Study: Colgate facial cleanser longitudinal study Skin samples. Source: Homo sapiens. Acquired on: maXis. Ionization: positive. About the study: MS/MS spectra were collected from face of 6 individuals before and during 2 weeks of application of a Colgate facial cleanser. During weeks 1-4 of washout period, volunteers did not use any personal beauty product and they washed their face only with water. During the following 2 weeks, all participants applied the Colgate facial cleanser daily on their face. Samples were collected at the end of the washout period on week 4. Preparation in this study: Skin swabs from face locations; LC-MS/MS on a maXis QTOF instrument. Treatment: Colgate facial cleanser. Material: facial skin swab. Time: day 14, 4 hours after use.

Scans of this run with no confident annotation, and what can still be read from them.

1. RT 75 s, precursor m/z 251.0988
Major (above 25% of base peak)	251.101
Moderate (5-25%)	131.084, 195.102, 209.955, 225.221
Ion formula probably C10H16N2NaO4+. Another ion of the same compound would help confirm this.

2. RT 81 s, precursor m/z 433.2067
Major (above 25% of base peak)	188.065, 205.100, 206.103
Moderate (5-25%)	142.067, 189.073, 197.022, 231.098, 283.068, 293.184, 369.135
Likely formula C21H28N4O6 ([M+H]+, ion C21H29N4O6+). A better scan would help confirm this. (p = 0.90).
Annotated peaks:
- 188.065 C6H10N3O4+
- 205.100 C16H13+
- 231.098 C9H15N2O5+
- 283.068 C10H11N4O6+
- 293.184 C16H25N2O3+

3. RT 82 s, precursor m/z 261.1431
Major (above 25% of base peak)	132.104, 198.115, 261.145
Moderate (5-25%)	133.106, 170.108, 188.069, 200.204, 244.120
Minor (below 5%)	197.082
Composition C11H21N2O5+; not identified further. A better scan would help confirm this.

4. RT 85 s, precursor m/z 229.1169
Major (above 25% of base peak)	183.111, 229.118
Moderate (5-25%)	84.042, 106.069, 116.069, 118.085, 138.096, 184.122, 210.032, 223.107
[M+H]+ of C10H16N2O4; probably Pyroglutamylvaline, CC(C)C(NC(=O)C1CCC(=O)N1)C(=O)O or a near isomer.

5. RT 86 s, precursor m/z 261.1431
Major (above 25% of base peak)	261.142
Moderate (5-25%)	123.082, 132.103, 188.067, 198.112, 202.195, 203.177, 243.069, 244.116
Composition C11H21N2O5+; not identified further. A better scan would help confirm this.

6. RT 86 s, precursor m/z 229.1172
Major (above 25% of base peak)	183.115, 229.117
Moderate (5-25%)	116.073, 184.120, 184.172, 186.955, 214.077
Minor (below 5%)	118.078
Composition C10H17N2O4+; not identified further. A better scan would help confirm this.

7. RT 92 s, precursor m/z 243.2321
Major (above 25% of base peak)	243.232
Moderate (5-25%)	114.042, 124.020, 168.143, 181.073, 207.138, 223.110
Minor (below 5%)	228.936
Ion formula probably C15H31O2+. A better scan would help confirm this.

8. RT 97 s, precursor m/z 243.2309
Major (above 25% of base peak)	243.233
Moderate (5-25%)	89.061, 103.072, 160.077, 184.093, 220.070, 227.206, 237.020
Ion formula probably C15H31O2+.

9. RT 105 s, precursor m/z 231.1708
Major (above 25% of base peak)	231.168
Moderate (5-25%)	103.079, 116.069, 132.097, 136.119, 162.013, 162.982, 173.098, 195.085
Composition C11H23N2O3+; not identified further. A better scan would help confirm this.

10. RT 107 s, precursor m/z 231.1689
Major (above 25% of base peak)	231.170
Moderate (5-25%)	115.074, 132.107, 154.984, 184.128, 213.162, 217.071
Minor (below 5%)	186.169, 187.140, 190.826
Ion formula probably C11H23N2O3+. A better scan would help confirm this.

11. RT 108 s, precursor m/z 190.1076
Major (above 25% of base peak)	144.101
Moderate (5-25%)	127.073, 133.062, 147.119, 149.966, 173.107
Losses from the precursor: CH2O2 to 144.101. Ranked ion formulas (unconfirmed): C8H16NO4+ (32% of fragment height).

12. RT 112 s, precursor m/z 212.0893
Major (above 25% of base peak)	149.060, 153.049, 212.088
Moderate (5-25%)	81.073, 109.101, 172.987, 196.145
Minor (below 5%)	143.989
Ion formula probably C8H15NNaO4+. A better scan would help confirm this.

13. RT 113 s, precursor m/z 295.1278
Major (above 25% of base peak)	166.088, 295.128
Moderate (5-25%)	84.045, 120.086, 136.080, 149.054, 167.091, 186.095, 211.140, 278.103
Composition C14H19N2O5+; not identified further.

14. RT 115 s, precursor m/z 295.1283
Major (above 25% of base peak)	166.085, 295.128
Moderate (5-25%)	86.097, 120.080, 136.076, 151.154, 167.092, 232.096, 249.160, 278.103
[M+H]+ of C14H18N2O5; best candidate, uncertain: Glutamylphenylalanine, NC(CCC(=O)NC(Cc1ccccc1)C(=O)O)C(=O)O. Class: Carboxylic acids and derivatives. (p = 0.61).
Annotated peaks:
- 86.097 C5H12N+
- 120.080 C8H10N+
- 166.085 C9H12NO2+
- 232.096 C13H14NO3+ (CH5NO2 lost)
- 278.103 C14H16NO5+ (NH3 lost)
- 295.128 C14H19N2O5+ precursor
Chance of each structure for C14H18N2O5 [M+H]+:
- 61% Glutamylphenylalanine, NC(CCC(=O)NC(Cc1ccccc1)C(=O)O)C(=O)O
- 39% other

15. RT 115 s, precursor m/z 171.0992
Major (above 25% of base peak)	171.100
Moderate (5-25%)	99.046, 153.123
Ion formula probably C7H16NaO3+. A better scan would help confirm this.
